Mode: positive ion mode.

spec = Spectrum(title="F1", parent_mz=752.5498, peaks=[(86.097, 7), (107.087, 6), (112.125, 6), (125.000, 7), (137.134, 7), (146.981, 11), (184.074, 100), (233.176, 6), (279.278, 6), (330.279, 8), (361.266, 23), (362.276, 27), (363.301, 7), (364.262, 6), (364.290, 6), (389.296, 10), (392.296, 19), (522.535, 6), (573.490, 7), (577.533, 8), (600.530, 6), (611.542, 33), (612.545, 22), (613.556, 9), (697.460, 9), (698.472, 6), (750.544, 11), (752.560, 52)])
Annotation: No confident match or formula. Retention time: 396 s.

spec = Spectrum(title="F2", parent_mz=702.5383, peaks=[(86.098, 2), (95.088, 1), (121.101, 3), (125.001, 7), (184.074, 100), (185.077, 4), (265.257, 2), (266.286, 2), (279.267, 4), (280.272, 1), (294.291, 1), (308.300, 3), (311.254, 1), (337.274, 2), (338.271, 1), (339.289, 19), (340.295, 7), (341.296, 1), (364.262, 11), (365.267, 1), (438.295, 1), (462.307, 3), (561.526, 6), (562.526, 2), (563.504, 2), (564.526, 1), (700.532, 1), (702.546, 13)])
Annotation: Best ion formula, uncertain: C39H77NO7P+. Likely class: Glycerophospholipids. This scan alone may not settle the call. (p = 0.90). Retention time: 418 s.
Peak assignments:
  m/z 184.074 C5H15NO4P+
  m/z 339.289 C21H39O3+
  m/z 561.526 C37H69O3+ (loss of C2H8NO4P)
  m/z 702.546 C39H77NO7P+ precursor

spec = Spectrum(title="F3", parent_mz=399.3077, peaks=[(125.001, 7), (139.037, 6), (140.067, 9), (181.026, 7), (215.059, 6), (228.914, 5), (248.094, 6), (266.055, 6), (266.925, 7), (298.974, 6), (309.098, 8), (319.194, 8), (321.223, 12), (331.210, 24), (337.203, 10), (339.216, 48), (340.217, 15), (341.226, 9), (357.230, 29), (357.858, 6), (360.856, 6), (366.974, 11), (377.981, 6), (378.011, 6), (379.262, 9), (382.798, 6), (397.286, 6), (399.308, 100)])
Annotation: Composition C21H44NaO5+; not identified further. This ion alone may not settle the call. Some main peaks are unassigned, so the spectrum may be mixed. Retention time: 397 s.

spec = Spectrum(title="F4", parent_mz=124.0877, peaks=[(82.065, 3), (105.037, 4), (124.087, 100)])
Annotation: Best ion formula, uncertain: C6H10N3+. This scan alone may not settle the call. Retention time: 461 s.

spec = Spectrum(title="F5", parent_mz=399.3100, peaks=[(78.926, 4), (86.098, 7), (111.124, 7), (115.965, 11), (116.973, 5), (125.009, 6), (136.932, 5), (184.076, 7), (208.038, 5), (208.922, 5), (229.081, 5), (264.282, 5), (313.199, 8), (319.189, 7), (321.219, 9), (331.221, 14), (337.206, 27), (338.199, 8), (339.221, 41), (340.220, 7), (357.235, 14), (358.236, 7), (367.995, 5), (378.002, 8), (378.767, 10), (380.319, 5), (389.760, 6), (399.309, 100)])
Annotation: Best ion formula, uncertain: C21H44NaO5+. This ion alone may not settle the call. Some main peaks are unassigned, so the spectrum may be mixed. Retention time: 396 s.

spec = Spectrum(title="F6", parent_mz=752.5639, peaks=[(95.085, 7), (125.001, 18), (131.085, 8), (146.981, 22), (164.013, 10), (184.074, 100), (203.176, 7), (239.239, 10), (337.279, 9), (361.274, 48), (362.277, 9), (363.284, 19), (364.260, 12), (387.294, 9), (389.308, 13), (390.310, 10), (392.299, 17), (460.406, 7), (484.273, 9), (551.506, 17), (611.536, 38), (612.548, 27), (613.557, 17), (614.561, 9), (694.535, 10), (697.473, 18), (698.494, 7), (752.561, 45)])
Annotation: Best ion formula, uncertain: C43H79NO7P+. Likely class: Glycerophospholipids. This scan alone may not settle the call. (p = 0.86). Retention time: 411 s.
Peak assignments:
  m/z 95.085 C7H11+
  m/z 125.001 C2H6O4P+
  m/z 131.085 C10H11+
  m/z 184.074 C5H15NO4P+
  m/z 361.274 C23H37O3+
  m/z 364.260 C18H39NO4P+
  m/z 612.548 C37H75NO3P+ (loss of C6H4O4)
  m/z 613.557 C41H73O3+ (loss of C2H6NO4P)
  m/z 752.561 C43H79NO7P+ precursor

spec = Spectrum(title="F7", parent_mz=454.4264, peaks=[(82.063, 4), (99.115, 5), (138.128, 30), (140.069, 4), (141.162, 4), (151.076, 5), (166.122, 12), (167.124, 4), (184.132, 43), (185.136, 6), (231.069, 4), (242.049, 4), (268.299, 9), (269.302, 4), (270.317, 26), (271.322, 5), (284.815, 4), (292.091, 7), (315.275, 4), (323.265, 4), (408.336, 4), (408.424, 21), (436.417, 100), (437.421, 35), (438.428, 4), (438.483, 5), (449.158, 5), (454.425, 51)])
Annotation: Tentatively 10-(octadecylamino)-10-oxodecanoic acid, CCCCCCCCCCCCCCCCCCNC(=O)CCCCCCCCC(=O)O or a related isomer (C28H55NO3, [M+H]+). Likely class: Fatty Acyls. (p = 0.64). Retention time: 495 s.
Structure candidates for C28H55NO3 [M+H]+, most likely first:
  10-(octadecylamino)-10-oxodecanoic acid, CCCCCCCCCCCCCCCCCCNC(=O)CCCCCCCCC(=O)O (64%)
  something else (36%)
Peak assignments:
  m/z 138.128 C9H16N+
  m/z 151.076 C9H11O2+
  m/z 166.122 C10H16NO+
  m/z 184.132 C10H18NO2+
  m/z 268.299 C18H38N+ (loss of C10H18O3)
  m/z 270.317 C18H40N+ (loss of C10H16O3)
  m/z 436.417 C28H54NO2+ (loss of H2O)
  m/z 454.425 C28H56NO3+ precursor

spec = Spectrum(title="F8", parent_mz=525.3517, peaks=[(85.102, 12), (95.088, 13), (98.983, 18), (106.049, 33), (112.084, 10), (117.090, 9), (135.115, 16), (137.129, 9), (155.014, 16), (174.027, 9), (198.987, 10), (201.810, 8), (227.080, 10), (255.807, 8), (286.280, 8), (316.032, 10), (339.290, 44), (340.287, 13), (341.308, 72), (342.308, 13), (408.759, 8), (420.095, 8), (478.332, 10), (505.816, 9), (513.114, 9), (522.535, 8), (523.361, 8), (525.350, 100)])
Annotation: No confident match or formula. Retention time: 400 s.

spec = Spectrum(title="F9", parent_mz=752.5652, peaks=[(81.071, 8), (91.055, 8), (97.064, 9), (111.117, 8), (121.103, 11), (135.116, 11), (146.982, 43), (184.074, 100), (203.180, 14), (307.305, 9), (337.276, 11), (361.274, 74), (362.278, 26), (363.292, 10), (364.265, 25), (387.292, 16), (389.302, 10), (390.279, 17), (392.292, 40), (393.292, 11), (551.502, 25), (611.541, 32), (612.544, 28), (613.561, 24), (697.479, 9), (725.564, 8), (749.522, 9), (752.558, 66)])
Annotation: Best ion formula, uncertain: C43H79NO7P+. This scan alone may not settle the call. (p = 0.74). Retention time: 415 s.
Peak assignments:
  m/z 81.071 C6H9+
  m/z 91.055 C7H7+
  m/z 97.064 C6H9O+
  m/z 111.117 C8H15+
  m/z 135.116 C10H15+
  m/z 184.074 C5H15NO4P+
  m/z 203.180 C15H23+
  m/z 361.274 C23H37O3+
  m/z 364.265 C25H34NO+
  m/z 387.292 C25H39O3+
  m/z 551.502 C35H67O4+
  m/z 611.541 C41H71O3+ (loss of C2H8NO4P)
  m/z 612.544 C37H75NO3P+ (loss of C6H4O4)
  m/z 613.561 C41H73O3+ (loss of C2H6NO4P)
  m/z 752.558 C43H79NO7P+ precursor

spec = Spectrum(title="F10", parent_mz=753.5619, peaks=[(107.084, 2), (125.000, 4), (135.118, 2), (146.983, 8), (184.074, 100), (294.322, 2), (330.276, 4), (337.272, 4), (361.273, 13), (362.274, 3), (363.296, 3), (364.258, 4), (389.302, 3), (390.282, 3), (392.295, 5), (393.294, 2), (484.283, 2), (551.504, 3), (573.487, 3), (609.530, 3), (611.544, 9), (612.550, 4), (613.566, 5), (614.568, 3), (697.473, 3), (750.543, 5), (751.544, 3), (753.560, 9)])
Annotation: Best ion formula, uncertain: C43H79NO7P+. Likely class: Glycerophospholipids. What was isolated is the M+1 isotope of that ion. (p = 0.85). Retention time: 413 s.

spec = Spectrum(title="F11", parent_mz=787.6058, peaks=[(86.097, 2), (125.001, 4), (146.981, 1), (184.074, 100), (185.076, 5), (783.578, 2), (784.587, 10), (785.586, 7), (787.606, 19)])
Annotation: Composition C44H85NO8P+; not identified further. Likely class: Glycerophospholipids. What was isolated is the M+1 isotope of that ion. (p = 0.94). Retention time: 396 s.

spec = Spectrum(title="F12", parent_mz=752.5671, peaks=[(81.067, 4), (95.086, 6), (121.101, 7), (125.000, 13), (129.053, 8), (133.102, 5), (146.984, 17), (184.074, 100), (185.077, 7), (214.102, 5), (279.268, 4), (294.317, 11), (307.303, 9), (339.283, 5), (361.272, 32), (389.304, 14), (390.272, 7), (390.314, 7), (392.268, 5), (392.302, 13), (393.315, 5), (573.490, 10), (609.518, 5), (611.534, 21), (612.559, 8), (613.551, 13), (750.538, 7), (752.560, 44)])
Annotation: No confident match or formula. Retention time: 400 s.

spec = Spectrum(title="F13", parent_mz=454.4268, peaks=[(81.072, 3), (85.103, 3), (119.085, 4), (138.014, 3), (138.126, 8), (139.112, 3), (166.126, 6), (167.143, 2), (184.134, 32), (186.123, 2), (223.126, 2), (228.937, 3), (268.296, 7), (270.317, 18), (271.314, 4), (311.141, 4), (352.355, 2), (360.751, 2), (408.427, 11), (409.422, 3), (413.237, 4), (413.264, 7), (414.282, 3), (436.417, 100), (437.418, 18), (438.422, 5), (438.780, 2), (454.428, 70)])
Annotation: Composition C28H56NO3+; not identified further. This scan alone may not settle the call. (p = 0.96). Retention time: 493 s.
Peak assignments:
  m/z 184.134 C10H18NO2+
  m/z 270.317 C18H40N+ (loss of C10H16O3)
  m/z 436.417 C28H54NO2+ (loss of H2O)
  m/z 454.428 C28H56NO3+ precursor

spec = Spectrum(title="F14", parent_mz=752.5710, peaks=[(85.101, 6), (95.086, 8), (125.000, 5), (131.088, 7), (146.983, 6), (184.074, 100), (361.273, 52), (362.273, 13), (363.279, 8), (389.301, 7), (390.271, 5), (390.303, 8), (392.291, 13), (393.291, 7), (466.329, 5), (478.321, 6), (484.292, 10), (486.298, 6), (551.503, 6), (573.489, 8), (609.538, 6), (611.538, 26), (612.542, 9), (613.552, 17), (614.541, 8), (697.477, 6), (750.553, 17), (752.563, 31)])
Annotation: Best ion formula, uncertain: C42H79N3O6P+. (p = 0.64). Retention time: 404 s.
Peak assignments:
  m/z 85.101 C6H13+
  m/z 95.086 C7H11+
  m/z 125.000 C2H6O4P+
  m/z 184.074 C5H15NO4P+
  m/z 361.273 C23H37O3+
  m/z 478.321 C26H45N3O3P+
  m/z 484.292 C24H43N3O5P+
  m/z 486.298 C25H45NO6P+
  m/z 752.563 C42H79N3O6P+ precursor

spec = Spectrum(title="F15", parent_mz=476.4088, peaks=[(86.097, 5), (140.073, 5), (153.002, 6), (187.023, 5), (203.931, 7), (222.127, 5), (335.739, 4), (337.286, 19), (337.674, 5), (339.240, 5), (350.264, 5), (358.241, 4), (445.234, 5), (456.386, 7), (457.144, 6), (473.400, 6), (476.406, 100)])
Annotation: Best ion formula, uncertain: C28H55NNaO3+. This ion alone may not settle the call. Retention time: 494 s.

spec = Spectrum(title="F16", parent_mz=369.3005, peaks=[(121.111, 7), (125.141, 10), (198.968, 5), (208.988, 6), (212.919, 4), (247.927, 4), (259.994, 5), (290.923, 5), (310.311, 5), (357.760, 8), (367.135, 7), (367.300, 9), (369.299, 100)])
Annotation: Best ion formula, uncertain: C22H41O4+. This scan alone may not settle the call. Retention time: 432 s.

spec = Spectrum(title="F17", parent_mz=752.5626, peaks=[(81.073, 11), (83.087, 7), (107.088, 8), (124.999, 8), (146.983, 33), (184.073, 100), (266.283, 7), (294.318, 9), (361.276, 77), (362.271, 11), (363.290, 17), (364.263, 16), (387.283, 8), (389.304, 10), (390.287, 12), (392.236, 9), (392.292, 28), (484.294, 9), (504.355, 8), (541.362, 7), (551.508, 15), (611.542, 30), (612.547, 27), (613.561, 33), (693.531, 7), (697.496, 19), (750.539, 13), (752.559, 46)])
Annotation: Best ion formula, uncertain: C43H79NO7P+. Likely class: Glycerophospholipids. (p = 0.57). Retention time: 414 s.
Peak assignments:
  m/z 83.087 C6H11+
  m/z 184.073 C5H15NO4P+
  m/z 266.283 C18H36N+
  m/z 361.276 C23H37O3+
  m/z 362.271 C22H36NO3+
  m/z 363.290 C23H39O3+
  m/z 389.304 C25H41O3+
  m/z 392.292 C20H43NO4P+
  m/z 541.362 C30H54O6P+
  m/z 611.542 C41H71O3+ (loss of C2H8NO4P)
  m/z 612.547 C37H75NO3P+ (loss of C6H4O4)
  m/z 613.561 C41H73O3+ (loss of C2H6NO4P)
  m/z 752.559 C43H79NO7P+ precursor

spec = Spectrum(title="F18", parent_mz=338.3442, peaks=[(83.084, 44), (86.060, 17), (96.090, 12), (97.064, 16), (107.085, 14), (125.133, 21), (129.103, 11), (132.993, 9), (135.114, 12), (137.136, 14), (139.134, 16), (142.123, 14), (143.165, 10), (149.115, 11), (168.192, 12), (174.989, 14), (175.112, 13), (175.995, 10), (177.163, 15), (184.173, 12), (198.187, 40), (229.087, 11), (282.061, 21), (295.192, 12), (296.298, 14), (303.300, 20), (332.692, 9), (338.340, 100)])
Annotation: Composition C22H44NO+; not identified further. This scan alone may not settle the call. Retention time: 495 s.

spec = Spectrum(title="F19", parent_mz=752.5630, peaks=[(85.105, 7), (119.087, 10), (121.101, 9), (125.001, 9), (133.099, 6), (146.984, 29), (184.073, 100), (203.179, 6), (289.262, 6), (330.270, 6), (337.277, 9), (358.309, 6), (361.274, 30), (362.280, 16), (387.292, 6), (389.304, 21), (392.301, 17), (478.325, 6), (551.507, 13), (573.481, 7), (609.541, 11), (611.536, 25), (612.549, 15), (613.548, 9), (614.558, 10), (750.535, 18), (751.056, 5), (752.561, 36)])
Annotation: Best ion formula, uncertain: C43H79NO7P+. Likely class: Glycerophospholipids. (p = 0.74). Retention time: 408 s.
Peak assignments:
  m/z 121.101 C9H13+
  m/z 125.001 C2H6O4P+
  m/z 146.984 C4H4O4P+
  m/z 184.073 C5H15NO4P+
  m/z 203.179 C15H23+
  m/z 358.309 C24H40NO+
  m/z 361.274 C23H37O3+
  m/z 362.280 C19H41NO3P+
  m/z 387.292 C25H39O3+
  m/z 389.304 C25H41O3+
  m/z 611.536 C41H71O3+ (loss of C2H8NO4P)
  m/z 612.549 C37H75NO3P+ (loss of C6H4O4)
  m/z 752.561 C43H79NO7P+ precursor

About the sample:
MS platform: impact
Sample: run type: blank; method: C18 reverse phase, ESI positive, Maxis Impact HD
Project: Malawi Legume Study
